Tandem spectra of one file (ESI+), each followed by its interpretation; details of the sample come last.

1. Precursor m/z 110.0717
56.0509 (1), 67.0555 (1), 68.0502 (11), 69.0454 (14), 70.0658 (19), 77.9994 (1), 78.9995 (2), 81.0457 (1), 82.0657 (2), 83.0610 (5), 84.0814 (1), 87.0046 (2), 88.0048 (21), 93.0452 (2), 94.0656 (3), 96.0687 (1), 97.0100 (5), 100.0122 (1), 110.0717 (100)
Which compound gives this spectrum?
Composition C5H8N3+; not identified further. tR 587 s.
Peak formulas, by exact mass: 68.0502 C4H6N+ (CH2N2 lost) | 69.0454 C3H5N2+ (C2H3N lost) | 70.0658 C4H8N+ (CN2 lost) | 83.0610 C4H7N2+ (HCN lost) | 93.0452 C5H5N2+ (NH3 lost) | 110.0717 C5H8N3+ precursor

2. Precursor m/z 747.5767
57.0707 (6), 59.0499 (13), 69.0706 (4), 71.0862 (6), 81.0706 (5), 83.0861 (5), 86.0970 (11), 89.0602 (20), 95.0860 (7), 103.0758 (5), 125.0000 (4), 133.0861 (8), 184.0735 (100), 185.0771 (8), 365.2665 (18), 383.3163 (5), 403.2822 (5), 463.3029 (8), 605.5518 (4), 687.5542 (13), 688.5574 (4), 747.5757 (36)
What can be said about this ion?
By mass alone: 103.0758 C5H11O2+, 95.0860 C7H11+, 89.0602 C4H9O2+, 86.0970 C5H12N+, 81.0706 C6H9+, 71.0862 C5H11+, 59.0499 C3H7O+, 57.0707 C4H9+. Possible markers: 89.0602 (polyethylene glycol unit). tR 604 s.

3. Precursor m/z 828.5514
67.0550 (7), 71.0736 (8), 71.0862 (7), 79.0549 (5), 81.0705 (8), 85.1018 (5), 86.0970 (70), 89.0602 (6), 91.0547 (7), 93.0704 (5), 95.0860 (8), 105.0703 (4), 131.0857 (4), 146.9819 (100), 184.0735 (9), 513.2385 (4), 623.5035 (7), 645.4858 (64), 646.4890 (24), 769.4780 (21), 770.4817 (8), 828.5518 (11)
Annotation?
Ion C46H80NNaO8P+, likely [M+Na]+ of C46H80NO8P; structure open. Likely class: Glycerophospholipids. tR 605 s.
Peak formulas, by exact mass: 67.0550 C5H7+ | 71.0862 C5H11+ | 79.0549 C6H7+ | 81.0705 C6H9+ | 85.1018 C6H13+ | 86.0970 C5H12N+ | 91.0547 C7H7+ | 93.0704 C7H9+ | 95.0860 C7H11+ | 105.0703 C8H9+ | 131.0857 C10H11+ | 146.9819 C2H5NaO4P+ | 513.2385 C27H39NaO6P+ | 769.4780 C43H71NaO8P+ (C3H9N lost) | 828.5518 C46H80NNaO8P+ precursor

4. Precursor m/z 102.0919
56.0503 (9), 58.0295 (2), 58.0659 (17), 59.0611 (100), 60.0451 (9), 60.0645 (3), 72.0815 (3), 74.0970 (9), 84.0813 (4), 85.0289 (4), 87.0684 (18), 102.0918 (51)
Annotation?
Best ion formula, uncertain: C5H12NO+. tR 614 s.

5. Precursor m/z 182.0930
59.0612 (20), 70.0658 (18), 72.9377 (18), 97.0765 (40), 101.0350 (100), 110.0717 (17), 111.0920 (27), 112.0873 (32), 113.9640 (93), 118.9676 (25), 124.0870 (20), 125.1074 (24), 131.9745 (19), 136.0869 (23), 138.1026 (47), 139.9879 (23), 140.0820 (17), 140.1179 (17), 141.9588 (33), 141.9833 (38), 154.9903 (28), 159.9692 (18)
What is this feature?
Best ion formula, uncertain: C8H12N3O2+. This spectrum alone may not be enough to confirm it. tR 619 s.
Peak formulas, by exact mass: 59.0612 C2H7N2+ | 70.0658 C4H8N+ | 97.0765 C5H9N2+ (C3H3NO2 lost) | 101.0350 C3H5N2O2+ (C5H7N lost) | 110.0717 C5H8N3+ (C3H4O2 lost) | 111.0920 C6H11N2+ (C2HNO2 lost) | 112.0873 C5H10N3+ (C3H2O2 lost) | 124.0870 C6H10N3+ (C2H2O2 lost) | 136.0869 C7H10N3+ (CH2O2 lost) | 138.1026 C7H12N3+ (CO2 lost) | 140.0820 C6H10N3O+ (C2H2O lost)

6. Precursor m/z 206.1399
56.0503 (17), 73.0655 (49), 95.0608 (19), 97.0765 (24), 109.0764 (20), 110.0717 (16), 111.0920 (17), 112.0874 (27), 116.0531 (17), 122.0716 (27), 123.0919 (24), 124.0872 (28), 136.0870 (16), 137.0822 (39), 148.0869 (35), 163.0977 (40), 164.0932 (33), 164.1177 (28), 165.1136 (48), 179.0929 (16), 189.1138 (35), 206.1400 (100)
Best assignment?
Best ion formula, uncertain: C10H16N5+. tR 620 s.
Peak formulas, by exact mass: 56.0503 C3H6N+ | 95.0608 C5H7N2+ | 97.0765 C5H9N2+ | 109.0764 C6H9N2+ (C4H7N3 lost) | 110.0717 C5H8N3+ (C5H8N2 lost) | 111.0920 C6H11N2+ (C4H5N3 lost) | 112.0874 C5H10N3+ (C5H6N2 lost) | 122.0716 C6H8N3+ (C4H8N2 lost) | 123.0919 C7H11N2+ (C3H5N3 lost) | 124.0872 C6H10N3+ (C4H6N2 lost) | 136.0870 C7H10N3+ (C3H6N2 lost) | 137.0822 C6H9N4+ (C4H7N lost) | 148.0869 C8H10N3+ (C2H6N2 lost) | 163.0977 C8H11N4+ (C2H5N lost) | 164.0932 C7H10N5+ (C3H6 lost) | 165.1136 C8H13N4+ (C2H3N lost) | 189.1138 C10H13N4+ (NH3 lost) | 206.1400 C10H16N5+ precursor

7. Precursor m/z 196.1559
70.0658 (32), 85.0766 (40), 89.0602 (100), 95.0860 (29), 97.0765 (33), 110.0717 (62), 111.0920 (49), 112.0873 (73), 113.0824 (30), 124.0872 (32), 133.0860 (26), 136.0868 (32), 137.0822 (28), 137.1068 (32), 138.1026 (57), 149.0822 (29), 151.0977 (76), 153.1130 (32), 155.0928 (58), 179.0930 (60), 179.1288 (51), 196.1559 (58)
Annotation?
Best ion formula, uncertain: C9H18N5+. A better scan would help confirm this. tR 624 s.
Peak formulas, by exact mass: 70.0658 C4H8N+ | 85.0766 C4H9N2+ | 97.0765 C5H9N2+ (C4H9N3 lost) | 110.0717 C5H8N3+ (C4H10N2 lost) | 111.0920 C6H11N2+ (C3H7N3 lost) | 112.0873 C5H10N3+ (C4H8N2 lost) | 113.0824 C4H9N4+ (C5H9N lost) | 124.0872 C6H10N3+ (C3H8N2 lost) | 136.0868 C7H10N3+ (C2H8N2 lost) | 137.0822 C6H9N4+ (C3H9N lost) | 137.1068 C8H13N2+ (CH5N3 lost) | 138.1026 C7H12N3+ (C2H6N2 lost) | 151.0977 C7H11N4+ (C2H7N lost) | 179.1288 C9H15N4+ (NH3 lost) | 196.1559 C9H18N5+ precursor

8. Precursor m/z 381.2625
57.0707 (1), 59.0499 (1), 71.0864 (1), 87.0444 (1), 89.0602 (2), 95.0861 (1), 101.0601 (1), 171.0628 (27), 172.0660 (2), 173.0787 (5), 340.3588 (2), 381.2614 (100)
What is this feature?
Best ion formula, uncertain: C20H38NaO5+. tR 627 s.
Peak formulas, by exact mass: 57.0707 C4H9+ | 101.0601 C5H9O2+ | 171.0628 C6H12NaO4+ | 173.0787 C6H14NaO4+ | 381.2614 C20H38NaO5+ precursor

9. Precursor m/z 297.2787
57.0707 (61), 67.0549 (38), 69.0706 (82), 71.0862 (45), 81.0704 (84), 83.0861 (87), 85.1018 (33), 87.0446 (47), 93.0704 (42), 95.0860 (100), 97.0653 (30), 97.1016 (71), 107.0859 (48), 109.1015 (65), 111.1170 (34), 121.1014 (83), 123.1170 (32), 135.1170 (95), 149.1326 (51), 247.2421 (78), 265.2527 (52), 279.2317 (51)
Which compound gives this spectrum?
A weak lead: FA 18:1 methyl ester, C19H36O2, [M+H]+. tR 643 s.
Peak formulas, by exact mass: 57.0707 C4H9+ | 67.0549 C5H7+ | 69.0706 C5H9+ | 71.0862 C5H11+ | 81.0704 C6H9+ | 83.0861 C6H11+ | 85.1018 C6H13+ | 87.0446 C4H7O2+ | 93.0704 C7H9+ | 95.0860 C7H11+ | 97.0653 C6H9O+ | 97.1016 C7H13+ | 107.0859 C8H11+ | 109.1015 C8H13+ | 111.1170 C8H15+ | 121.1014 C9H13+ | 123.1170 C9H15+ | 135.1170 C10H15+ | 149.1326 C11H17+ | 247.2421 C18H31+ (CH6O2 lost) | 265.2527 C18H33O+ (CH4O lost)

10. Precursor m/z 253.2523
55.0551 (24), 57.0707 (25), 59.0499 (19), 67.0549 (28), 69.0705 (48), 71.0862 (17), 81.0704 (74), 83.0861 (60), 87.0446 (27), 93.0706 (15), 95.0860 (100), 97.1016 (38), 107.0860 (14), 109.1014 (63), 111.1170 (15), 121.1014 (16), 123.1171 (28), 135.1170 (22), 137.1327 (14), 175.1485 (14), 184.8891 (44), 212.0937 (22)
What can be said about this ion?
Ion C17H33O+, likely [M+H]+ of C17H32O; structure open. tR 644 s.
Peak formulas, by exact mass: 55.0551 C4H7+ | 57.0707 C4H9+ | 59.0499 C3H7O+ | 67.0549 C5H7+ | 69.0705 C5H9+ | 71.0862 C5H11+ | 81.0704 C6H9+ | 83.0861 C6H11+ | 93.0706 C7H9+ | 95.0860 C7H11+ | 97.1016 C7H13+ | 107.0860 C8H11+ | 109.1014 C8H13+ | 111.1170 C8H15+ | 121.1014 C9H13+ | 123.1171 C9H15+ | 135.1170 C10H15+ | 137.1327 C10H17+

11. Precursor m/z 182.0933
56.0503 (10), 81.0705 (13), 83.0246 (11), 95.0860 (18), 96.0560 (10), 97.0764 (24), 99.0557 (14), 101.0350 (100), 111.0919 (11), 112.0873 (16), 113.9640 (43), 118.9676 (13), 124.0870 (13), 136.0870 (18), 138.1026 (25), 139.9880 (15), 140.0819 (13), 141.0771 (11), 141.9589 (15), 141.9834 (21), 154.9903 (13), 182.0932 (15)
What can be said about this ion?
Best ion formula, uncertain: C8H12N3O2+. This spectrum alone may not be enough to confirm it. tR 656 s.
Peak formulas, by exact mass: 56.0503 C3H6N+ | 81.0705 C6H9+ | 83.0246 C3H3N2O+ (C5H9NO lost) | 95.0860 C7H11+ (CHN3O2 lost) | 96.0560 C4H6N3+ (C4H6O2 lost) | 97.0764 C5H9N2+ (C3H3NO2 lost) | 99.0557 C4H7N2O+ (C4H5NO lost) | 101.0350 C3H5N2O2+ (C5H7N lost) | 111.0919 C6H11N2+ (C2HNO2 lost) | 112.0873 C5H10N3+ (C3H2O2 lost) | 124.0870 C6H10N3+ (C2H2O2 lost) | 136.0870 C7H10N3+ (CH2O2 lost) | 138.1026 C7H12N3+ (CO2 lost) | 140.0819 C6H10N3O+ (C2H2O lost) | 182.0932 C8H12N3O2+ precursor

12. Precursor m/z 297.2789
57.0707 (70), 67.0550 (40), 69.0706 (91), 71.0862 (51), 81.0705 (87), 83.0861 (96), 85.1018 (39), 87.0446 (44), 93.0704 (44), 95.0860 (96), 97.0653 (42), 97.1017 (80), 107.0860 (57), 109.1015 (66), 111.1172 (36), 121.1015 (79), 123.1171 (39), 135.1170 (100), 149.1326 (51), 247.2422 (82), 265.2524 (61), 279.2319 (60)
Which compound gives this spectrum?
A weak lead: FA 18:1 methyl ester, C19H36O2, [M+H]+. tR 668 s.
Peak formulas, by exact mass: 57.0707 C4H9+ | 67.0550 C5H7+ | 69.0706 C5H9+ | 71.0862 C5H11+ | 81.0705 C6H9+ | 83.0861 C6H11+ | 85.1018 C6H13+ | 87.0446 C4H7O2+ | 93.0704 C7H9+ | 95.0860 C7H11+ | 97.0653 C6H9O+ | 97.1017 C7H13+ | 107.0860 C8H11+ | 109.1015 C8H13+ | 111.1172 C8H15+ | 121.1015 C9H13+ | 123.1171 C9H15+ | 135.1170 C10H15+ | 149.1326 C11H17+ | 247.2422 C18H31+ (CH6O2 lost) | 265.2524 C18H33O+ (CH4O lost)

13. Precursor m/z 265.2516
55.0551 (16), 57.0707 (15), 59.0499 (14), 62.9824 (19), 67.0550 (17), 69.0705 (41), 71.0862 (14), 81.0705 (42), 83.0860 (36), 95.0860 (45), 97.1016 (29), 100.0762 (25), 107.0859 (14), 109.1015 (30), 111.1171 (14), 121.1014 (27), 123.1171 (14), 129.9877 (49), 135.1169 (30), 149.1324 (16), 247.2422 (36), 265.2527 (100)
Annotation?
Composition C18H33O+; not identified further. Likely class: Fatty Acyls. tR 675 s.
Peak formulas, by exact mass: 55.0551 C4H7+ | 57.0707 C4H9+ | 59.0499 C3H7O+ | 67.0550 C5H7+ | 69.0705 C5H9+ | 71.0862 C5H11+ | 81.0705 C6H9+ | 83.0860 C6H11+ | 95.0860 C7H11+ | 97.1016 C7H13+ | 107.0859 C8H11+ | 109.1015 C8H13+ | 111.1171 C8H15+ | 121.1014 C9H13+ | 123.1171 C9H15+ | 135.1169 C10H15+ | 149.1324 C11H17+ | 247.2422 C18H31+ (H2O lost) | 265.2527 C18H33O+ precursor

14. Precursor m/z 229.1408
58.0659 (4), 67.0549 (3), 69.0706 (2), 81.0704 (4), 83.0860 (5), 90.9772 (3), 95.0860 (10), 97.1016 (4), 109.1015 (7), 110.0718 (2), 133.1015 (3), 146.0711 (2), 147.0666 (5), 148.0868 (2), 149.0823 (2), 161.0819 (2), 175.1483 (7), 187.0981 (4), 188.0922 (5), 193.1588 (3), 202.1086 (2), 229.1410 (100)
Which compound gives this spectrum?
By mass alone: 148.0868 C8H10N3+. tR 687 s.

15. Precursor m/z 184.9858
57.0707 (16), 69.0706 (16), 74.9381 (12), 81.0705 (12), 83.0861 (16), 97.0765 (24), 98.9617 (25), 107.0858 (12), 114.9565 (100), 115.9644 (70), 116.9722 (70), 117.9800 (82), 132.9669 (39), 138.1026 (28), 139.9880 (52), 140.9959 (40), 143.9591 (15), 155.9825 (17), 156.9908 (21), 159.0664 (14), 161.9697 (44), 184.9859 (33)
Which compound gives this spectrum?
Reads as inorganic or metal-containing ion. tR 692 s.

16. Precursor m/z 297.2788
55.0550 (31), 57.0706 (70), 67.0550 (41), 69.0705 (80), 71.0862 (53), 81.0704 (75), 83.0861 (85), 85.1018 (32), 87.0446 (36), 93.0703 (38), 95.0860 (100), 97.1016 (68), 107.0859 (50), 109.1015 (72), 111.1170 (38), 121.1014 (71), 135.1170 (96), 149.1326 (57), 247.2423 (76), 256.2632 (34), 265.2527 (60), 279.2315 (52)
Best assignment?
A weak lead: FA 18:1 methyl ester, C19H36O2, [M+H]+. tR 693 s.
Peak formulas, by exact mass: 55.0550 C4H7+ | 57.0706 C4H9+ | 67.0550 C5H7+ | 69.0705 C5H9+ | 71.0862 C5H11+ | 81.0704 C6H9+ | 83.0861 C6H11+ | 85.1018 C6H13+ | 87.0446 C4H7O2+ | 93.0703 C7H9+ | 95.0860 C7H11+ | 97.1016 C7H13+ | 107.0859 C8H11+ | 109.1015 C8H13+ | 111.1170 C8H15+ | 121.1014 C9H13+ | 135.1170 C10H15+ | 149.1326 C11H17+ | 247.2423 C18H31+ (CH6O2 lost) | 265.2527 C18H33O+ (CH4O lost)

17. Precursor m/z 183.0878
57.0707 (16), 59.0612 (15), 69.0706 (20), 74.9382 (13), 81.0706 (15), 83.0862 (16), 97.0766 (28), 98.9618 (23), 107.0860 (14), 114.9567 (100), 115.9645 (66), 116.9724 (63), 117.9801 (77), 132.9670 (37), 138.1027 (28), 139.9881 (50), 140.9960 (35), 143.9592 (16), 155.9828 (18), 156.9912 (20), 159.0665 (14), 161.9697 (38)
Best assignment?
By mass alone: 107.0860 C8H11+, 97.0766 C5H9N2+, 59.0612 C2H7N2+. tR 698 s.

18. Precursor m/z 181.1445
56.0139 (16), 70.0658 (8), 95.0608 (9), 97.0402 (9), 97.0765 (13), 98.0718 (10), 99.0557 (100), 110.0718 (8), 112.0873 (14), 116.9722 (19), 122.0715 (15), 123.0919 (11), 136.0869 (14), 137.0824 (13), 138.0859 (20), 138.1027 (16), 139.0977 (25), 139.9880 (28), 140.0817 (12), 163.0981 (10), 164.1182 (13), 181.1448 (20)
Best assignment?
Best ion formula, uncertain: C9H17N4+. tR 703 s.

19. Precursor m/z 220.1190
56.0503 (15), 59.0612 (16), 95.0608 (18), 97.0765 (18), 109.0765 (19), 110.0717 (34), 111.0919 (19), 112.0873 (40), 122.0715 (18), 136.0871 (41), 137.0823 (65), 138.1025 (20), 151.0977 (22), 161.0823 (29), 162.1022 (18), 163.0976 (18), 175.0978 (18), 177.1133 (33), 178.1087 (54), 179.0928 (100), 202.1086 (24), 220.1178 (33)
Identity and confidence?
Best ion formula, uncertain: C10H14N5O+. tR 704 s.
Peak formulas, by exact mass: 56.0503 C3H6N+ | 59.0612 C2H7N2+ | 95.0608 C5H7N2+ | 97.0765 C5H9N2+ | 109.0765 C6H9N2+ | 110.0717 C5H8N3+ | 111.0919 C6H11N2+ | 112.0873 C5H10N3+ | 122.0715 C6H8N3+ (C4H6N2O lost) | 136.0871 C7H10N3+ (C3H4N2O lost) | 137.0823 C6H9N4+ (C4H5NO lost) | 138.1025 C7H12N3+ (C3H2N2O lost) | 151.0977 C7H11N4+ (C3H3NO lost) | 161.0823 C8H9N4+ (C2H5NO lost) | 162.1022 C9H12N3+ (CH2N2O lost) | 163.0976 C8H11N4+ (C2H3NO lost) | 175.0978 C9H11N4+ (CH3NO lost) | 178.1087 C8H12N5+ (C2H2O lost) | 179.0928 C8H11N4O+ (C2H3N lost) | 202.1086 C10H12N5+ (H2O lost) | 220.1178 C10H14N5O+ precursor

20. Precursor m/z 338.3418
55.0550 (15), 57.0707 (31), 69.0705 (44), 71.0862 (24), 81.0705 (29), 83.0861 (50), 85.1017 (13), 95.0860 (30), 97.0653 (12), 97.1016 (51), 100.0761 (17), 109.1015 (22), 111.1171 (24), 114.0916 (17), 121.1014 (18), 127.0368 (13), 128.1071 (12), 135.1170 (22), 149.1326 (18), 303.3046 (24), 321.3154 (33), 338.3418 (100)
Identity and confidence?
Ion C22H44NO+, likely [M+H]+ of C22H43NO; structure open. Likely class: Fatty Acyls. tR 705 s.
Peak formulas, by exact mass: 55.0550 C4H7+ | 57.0707 C4H9+ | 69.0705 C5H9+ | 71.0862 C5H11+ | 81.0705 C6H9+ | 83.0861 C6H11+ | 85.1017 C6H13+ | 95.0860 C7H11+ | 97.0653 C6H9O+ | 97.1016 C7H13+ | 100.0761 C5H10NO+ | 109.1015 C8H13+ | 111.1171 C8H15+ | 114.0916 C6H12NO+ | 121.1014 C9H13+ | 128.1071 C7H14NO+ | 135.1170 C10H15+ | 149.1326 C11H17+ | 303.3046 C22H39+ (H2O + NH3 lost) | 321.3154 C22H41O+ (NH3 lost) | 338.3418 C22H44NO+ precursor

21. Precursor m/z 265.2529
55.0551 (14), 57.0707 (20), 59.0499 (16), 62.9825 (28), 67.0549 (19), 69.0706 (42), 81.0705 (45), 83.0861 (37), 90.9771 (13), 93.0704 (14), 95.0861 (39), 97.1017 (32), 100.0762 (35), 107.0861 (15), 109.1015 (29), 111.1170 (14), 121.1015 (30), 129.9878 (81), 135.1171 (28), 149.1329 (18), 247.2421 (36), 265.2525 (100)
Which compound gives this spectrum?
Composition C18H33O+; not identified further. Likely class: Fatty Acyls. tR 706 s.
Peak formulas, by exact mass: 55.0551 C4H7+ | 57.0707 C4H9+ | 59.0499 C3H7O+ | 67.0549 C5H7+ | 69.0706 C5H9+ | 81.0705 C6H9+ | 83.0861 C6H11+ | 93.0704 C7H9+ | 95.0861 C7H11+ | 97.1017 C7H13+ | 107.0861 C8H11+ | 109.1015 C8H13+ | 111.1170 C8H15+ | 121.1015 C9H13+ | 135.1171 C10H15+ | 149.1329 C11H17+ | 247.2421 C18H31+ (H2O lost) | 265.2525 C18H33O+ precursor

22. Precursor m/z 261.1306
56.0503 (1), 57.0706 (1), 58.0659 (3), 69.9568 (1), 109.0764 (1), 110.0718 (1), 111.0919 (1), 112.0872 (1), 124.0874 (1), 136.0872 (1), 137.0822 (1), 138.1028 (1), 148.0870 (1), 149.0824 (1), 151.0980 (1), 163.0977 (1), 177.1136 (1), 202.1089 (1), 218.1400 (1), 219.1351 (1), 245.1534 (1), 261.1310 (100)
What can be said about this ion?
By mass alone: 148.0870 C8H10N3+, 138.1028 C7H12N3+, 136.0872 C7H10N3+, 111.0919 C6H11N2+, 58.0659 C3H8N+, 57.0706 C4H9+, 56.0503 C3H6N+. Candidate ion formulas, none certain: C8H17N6O4+ (score 0.11, explains 73%). tR 716 s.

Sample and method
Acquired on: Q Exactive
Preparation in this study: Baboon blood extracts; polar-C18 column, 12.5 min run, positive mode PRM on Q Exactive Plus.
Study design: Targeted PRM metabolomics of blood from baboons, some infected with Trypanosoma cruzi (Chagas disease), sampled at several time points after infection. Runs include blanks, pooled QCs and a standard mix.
Run details: method: polar-C18, positive PRM, Q Exactive Plus; run type: standard
Dataset: Massive UTEP BB Pos PRM 04192019
Repository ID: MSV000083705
